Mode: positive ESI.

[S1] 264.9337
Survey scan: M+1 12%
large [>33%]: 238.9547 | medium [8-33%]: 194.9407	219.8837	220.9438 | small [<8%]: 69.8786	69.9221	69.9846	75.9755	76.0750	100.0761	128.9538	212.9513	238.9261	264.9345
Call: Reads as inorganic or metal-containing ion. Confidence 0.80. tR 1439 s. Collision energy 35.

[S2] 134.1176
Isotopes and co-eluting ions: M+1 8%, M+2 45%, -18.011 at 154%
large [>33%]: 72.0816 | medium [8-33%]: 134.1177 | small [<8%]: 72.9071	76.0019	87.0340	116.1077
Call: Likely formula C6H15NO2 ([M+H]+, ion C6H16NO2+). Confidence 0.88. tR 1431 s. Collision energy 35.
Candidates for C6H15NO2 [M+H]+, with the chance of each: 1-(3-hydroxypropylamino)propan-2-ol, CC(O)CNCCCO (in silico) (7%) | 2-(2-(Dimethylamino)ethoxy)ethanol, CN(C)CCOCCO (3%) | none of these (90%)
Peaks: m/z 72.0816 C4H10N+ loss of C2H6O2 | m/z 116.1077 C6H14NO+ loss of H2O | m/z 134.1177 C6H16NO2+ precursor

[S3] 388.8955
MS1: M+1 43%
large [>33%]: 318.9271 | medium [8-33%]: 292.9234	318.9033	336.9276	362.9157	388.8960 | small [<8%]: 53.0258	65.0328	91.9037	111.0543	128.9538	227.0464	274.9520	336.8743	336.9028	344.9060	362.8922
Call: Reads as inorganic or metal-containing ion. Confidence 0.65. tR 1428 s. Collision energy 35.

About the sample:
Instrument: Q Exactive
Sample metadata: material: standard mix of compounds in water; method: HILIC positive mode DDA; run type: standard; sample source: Standards; chromatography: HILIC; SeQuant ZIC- pHILIC (150 x 2.1mm,5um)
Project: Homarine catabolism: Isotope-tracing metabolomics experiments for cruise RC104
